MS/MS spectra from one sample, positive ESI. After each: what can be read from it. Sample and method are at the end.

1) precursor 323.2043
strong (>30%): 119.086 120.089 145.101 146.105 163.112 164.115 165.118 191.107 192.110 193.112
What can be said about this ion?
Fragments with one fitting formula: 163.112 C11H15O+, 145.101 C11H13+, 119.086 C9H11+. Formula: undetermined. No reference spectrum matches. Eluted at 10.7 min.

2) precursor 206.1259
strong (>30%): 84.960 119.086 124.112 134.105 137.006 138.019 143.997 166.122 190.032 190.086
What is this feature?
Fragments with one fitting formula: 124.112 C8H14N+. Formula: undetermined. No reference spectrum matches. Eluted at 10.0 min.

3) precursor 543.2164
strong (>30%): 100.076 [C5H10NO+] 168.063 [C6H11NNaO3+] 398.142 [C16H25NNaO9+] 399.145
medium (5-30%): 72.081 [C4H10N+] 101.079 111.044 [C6H7O2+] 169.067 253.068 [C10H14NaO6+] 339.125
What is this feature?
Best ion formula, uncertain: C22H36N2NaO12+. Another ion of the same compound would help confirm this. Eluted at 9.2 min.

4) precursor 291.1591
strong (>30%): 81.070 [C6H9+] 93.070 [C7H9+] 95.050 [C6H7O+] 95.086 [C7H11+] 105.070 [C8H9+] 107.086 [C8H11+] 121.101 [C9H13+] 185.071 275.200
medium (5-30%): 119.086 [C9H11+]
Best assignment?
Ion C17H23O4+, likely [M+H]+ of C17H22O4; structure open. This scan alone may not settle the call. Eluted at 10.8 min.

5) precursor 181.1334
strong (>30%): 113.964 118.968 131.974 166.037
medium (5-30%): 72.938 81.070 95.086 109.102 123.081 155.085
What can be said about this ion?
Best ion formula, uncertain: C10H17N2O+. This scan alone may not settle the call. Much of the strong signal is not assigned to this ion. Eluted at 9.8 min.

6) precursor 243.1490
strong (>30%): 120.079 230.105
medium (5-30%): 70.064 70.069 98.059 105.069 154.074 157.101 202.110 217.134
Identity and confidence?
Best ion formula, uncertain: C15H19N2O+. Another ion of the same compound would help confirm this. Much of the strong signal is not assigned to this ion. Eluted at 10.4 min.

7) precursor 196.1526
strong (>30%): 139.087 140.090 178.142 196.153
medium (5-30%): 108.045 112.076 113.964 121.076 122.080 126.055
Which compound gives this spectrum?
Ion formula C11H19N2O+; adduct and structure open. The selected precursor is its M+1 isotope peak. Eluted at 10.0 min.

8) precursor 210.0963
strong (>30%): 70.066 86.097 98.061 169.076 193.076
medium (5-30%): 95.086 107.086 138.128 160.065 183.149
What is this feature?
Fragments with one fitting formula: 138.128 C9H16N+, 107.086 C8H11+, 98.061 C5H8NO+, 95.086 C7H11+, 86.097 C5H12N+, 70.066 C4H8N+. Possible markers: 86.097 (leucine or isoleucine immonium), 70.066 (proline immonium). Formula: undetermined. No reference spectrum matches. Eluted at 10.7 min.

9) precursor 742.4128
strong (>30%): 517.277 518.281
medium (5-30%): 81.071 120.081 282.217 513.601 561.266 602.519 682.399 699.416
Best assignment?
Fragments with one fitting formula: 120.081 C8H10N+, 81.071 C6H9+. Formula: undetermined. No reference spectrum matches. Eluted at 11.4 min.

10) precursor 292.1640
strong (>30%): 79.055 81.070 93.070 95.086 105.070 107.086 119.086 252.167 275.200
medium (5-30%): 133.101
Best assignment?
Fragments with one fitting formula: 133.101 C10H13+, 119.086 C9H11+, 107.086 C8H11+, 105.070 C8H9+, 95.086 C7H11+, 93.070 C7H9+, 81.070 C6H9+, 79.055 C6H7+. Formula: undetermined. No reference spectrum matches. Eluted at 9.6 min.

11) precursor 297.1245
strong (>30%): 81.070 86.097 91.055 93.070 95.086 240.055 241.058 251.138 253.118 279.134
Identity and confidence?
Fragments with one fitting formula: 95.086 C7H11+, 93.070 C7H9+, 91.055 C7H7+, 86.097 C5H12N+, 81.070 C6H9+. Possible markers: 91.055 (benzyl or tropylium), 86.097 (leucine or isoleucine immonium). Formula: undetermined. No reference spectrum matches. Eluted at 9.8 min.

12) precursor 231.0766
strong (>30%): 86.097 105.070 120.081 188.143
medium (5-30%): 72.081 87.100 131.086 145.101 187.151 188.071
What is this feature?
Best ion formula, uncertain: C12H11N2O3+. Another ion of the same compound would help confirm this. Eluted at 9.5 min.

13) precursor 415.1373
strong (>30%): 415.137 [precursor]
medium (5-30%): 70.066 [C4H8N+] 81.071 [C6H9+] 86.097 [C5H12N+] 93.070 [C7H9+] 95.050 [C6H7O+] 95.086 [C7H11+] 105.070 [C8H9+] 107.086 [C8H11+] 119.086 [C9H11+]
What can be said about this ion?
Ion C21H20N4NaO4+, likely [M+Na]+ of C21H20N4O4; structure open. Another ion of the same compound would help confirm this. Eluted at 9.9 min.

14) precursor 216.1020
strong (>30%): 91.055 [C7H7+] 105.070 [C8H9+] 107.086 [C8H11+] 119.086 [C9H11+] 133.101 [C10H13+] 143.085 [C11H11+] 157.101 [C12H13+] 161.096 [C11H13O+] 173.133 199.148
What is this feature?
Best ion formula, uncertain: C13H14NO2+. Possibly formed in the source. Eluted at 10.3 min.

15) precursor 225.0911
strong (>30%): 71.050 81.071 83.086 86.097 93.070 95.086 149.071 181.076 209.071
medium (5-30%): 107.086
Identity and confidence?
Fragments with one fitting formula: 95.086 C7H11+, 93.070 C7H9+, 86.097 C5H12N+, 83.086 C6H11+, 81.071 C6H9+, 71.050 C4H7O+. Possible markers: 86.097 (leucine or isoleucine immonium). Formula: undetermined. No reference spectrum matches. Eluted at 10.5 min.

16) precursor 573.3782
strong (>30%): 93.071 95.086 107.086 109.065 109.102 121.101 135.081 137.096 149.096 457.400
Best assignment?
Fragments with one fitting formula: 149.096 C10H13O+, 137.096 C9H13O+, 135.081 C9H11O+, 121.101 C9H13+, 109.102 C8H13+, 109.065 C7H9O+, 107.086 C8H11+, 95.086 C7H11+, 93.071 C7H9+. Formula: undetermined. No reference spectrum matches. Eluted at 10.9 min.

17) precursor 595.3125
strong (>30%): 72.081 [C4H10N+] 120.081 [C8H10N+]
medium (5-30%): 86.097 [C5H12N+] 121.084 313.155 [C18H21N2O3+] 314.157
weak (<5%): 73.085 283.165 [C14H23N2O4+] 284.169
Identity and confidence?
Best ion formula, uncertain: C32H43N4O7+. Another ion of the same compound would help confirm this. Eluted at 11.2 min.

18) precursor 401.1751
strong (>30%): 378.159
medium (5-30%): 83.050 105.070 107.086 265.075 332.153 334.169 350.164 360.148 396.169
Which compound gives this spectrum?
Fragments with one fitting formula: 107.086 C8H11+, 105.070 C8H9+, 83.050 C5H7O+. Formula: undetermined. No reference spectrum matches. Eluted at 10.7 min.

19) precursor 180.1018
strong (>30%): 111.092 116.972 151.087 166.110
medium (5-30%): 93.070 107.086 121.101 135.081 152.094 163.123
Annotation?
Best ion formula, uncertain: C10H14NO2+. Much of the strong signal is not assigned to this ion. Eluted at 9.8 min.

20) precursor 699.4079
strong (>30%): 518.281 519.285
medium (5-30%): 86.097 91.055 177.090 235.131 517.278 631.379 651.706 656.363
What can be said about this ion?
Ion formula C38H60NaO10+; adduct and structure open. This scan alone may not settle the call. Eluted at 11.0 min.

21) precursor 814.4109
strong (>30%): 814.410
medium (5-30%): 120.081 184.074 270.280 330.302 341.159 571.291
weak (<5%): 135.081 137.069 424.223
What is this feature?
Fragments with one fitting formula: 135.081 C9H11O+, 120.081 C8H10N+. Possible markers: 120.081 (phenylalanine immonium). Formula: undetermined. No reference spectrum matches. Eluted at 10.4 min.

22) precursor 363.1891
strong (>30%): 95.086 [C7H11+] 105.034 [C7H5O+] 105.070 [C8H9+] 110.097 [C7H12N+] 138.055 [C7H8NO2+] 147.081 [C10H11O+] 200.092 [C9H14NO4+] 220.134 [C13H18NO2+] 232.097 243.138 [C16H19O2+]
Identity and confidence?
Best ion formula, uncertain: C17H28N2NaO5+. The call may need more than this one scan. Eluted at 11.3 min.

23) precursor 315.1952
strong (>30%): 91.055 [C7H7+] 93.070 [C7H9+] 95.050 [C6H7O+] 105.070 [C8H9+] 117.070 [C9H9+] 119.086 [C9H11+] 131.086 [C10H11+] 143.086 [C11H11+] 145.101 [C11H13+] 299.200
Identity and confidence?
Ion formula C20H27O3+; adduct and structure open. Eluted at 10.3 min.

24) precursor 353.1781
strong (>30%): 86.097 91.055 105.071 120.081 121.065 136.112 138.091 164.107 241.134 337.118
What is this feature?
Fragments with one fitting formula: 164.107 C10H14NO+, 138.091 C8H12NO+, 136.112 C9H14N+, 121.065 C8H9O+, 120.081 C8H10N+, 105.071 C8H9+, 91.055 C7H7+, 86.097 C5H12N+. Possible markers: 120.081 (phenylalanine immonium), 91.055 (benzyl or tropylium), 86.097 (leucine or isoleucine immonium). Formula: undetermined. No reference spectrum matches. Eluted at 9.2 min.

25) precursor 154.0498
strong (>30%): 137.023 [C7H5O3+] 154.050 [precursor]
medium (5-30%): 80.050 [C5H6N+] 81.034 [C5H5O+] 90.034 [C6H4N+] 108.045 [C6H6NO+] 109.029 [C6H5O2+] 126.011 126.055 [C6H8NO2+] 152.034
What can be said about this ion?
Ion C7H8NO3+, likely [M+H]+ of C7H7NO3; structure open. Eluted at 10.2 min.

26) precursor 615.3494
strong (>30%): 357.167 [C19H26NaO5+] 415.209 [C22H32NaO6+] 615.350 [precursor]
medium (5-30%): 95.086 [C7H11+] 107.086 [C8H11+] 134.027 135.080 [C9H11O+] 204.076 [C10H13NaO3+•]
weak (<5%): 403.246 [C22H36NaO5+] 469.255
Annotation?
Ion C33H52NaO9+, likely [M+Na]+ of C33H52O9; structure open. Eluted at 10.8 min.

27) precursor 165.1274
strong (>30%): 81.070 [C6H9+] 84.960 93.070 [C7H9+] 95.086 [C7H11+] 102.971 107.086 [C8H11+] 121.101 [C9H13+] 149.133
medium (5-30%): 109.102 [C8H13+] 120.981
Identity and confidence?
Ion formula C11H17O+; adduct and structure open. Eluted at 9.8 min.

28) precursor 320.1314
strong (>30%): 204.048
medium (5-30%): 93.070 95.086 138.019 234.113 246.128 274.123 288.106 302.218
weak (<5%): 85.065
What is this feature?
Neutral losses: CH4O to 288.106. Candidate ion formulas, none certain: C17H22NO3S+ (score 0.78, explains 77%); C11H23NNaO8+ (score 0.22, explains 74%). If right, neutral C17H21NO3S, [M+H]+. If C17H22NO3S+: peaks explained: 288.106 C16H18NO2S+, 234.113 C13H16NO3+, 204.048 C11H10NOS+, 138.019 C6H4NO3+, 95.086 C7H11+, 93.070 C7H9+, 85.065 C5H9O+. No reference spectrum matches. Eluted at 12.4 min.

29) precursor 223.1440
strong (>30%): 81.071 [C6H9+] 86.097 [C5H12N+] 94.029 [C5H4NO+] 95.086 [C7H11+] 165.128 [C11H17O+] 179.118 [C10H15N2O+]
medium (5-30%): 107.086 [C8H11+] 109.102 [C8H13+] 157.097 [C7H13N2O2+] 183.103
Best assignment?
Ion formula C12H19N2O2+; adduct and structure open. This scan alone may not settle the call. Eluted at 9.9 min.

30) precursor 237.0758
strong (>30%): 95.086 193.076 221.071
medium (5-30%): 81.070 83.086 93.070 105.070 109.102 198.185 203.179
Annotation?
Ion formula C12H13O5+; adduct and structure open. Another ion of the same compound would help confirm this. Much of the strong signal is not assigned to this ion. Eluted at 9.8 min.

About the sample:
Mass spectrometer: Q Exactive
Run details: medium: MYM; extract: methanol; run type: medium control
Project: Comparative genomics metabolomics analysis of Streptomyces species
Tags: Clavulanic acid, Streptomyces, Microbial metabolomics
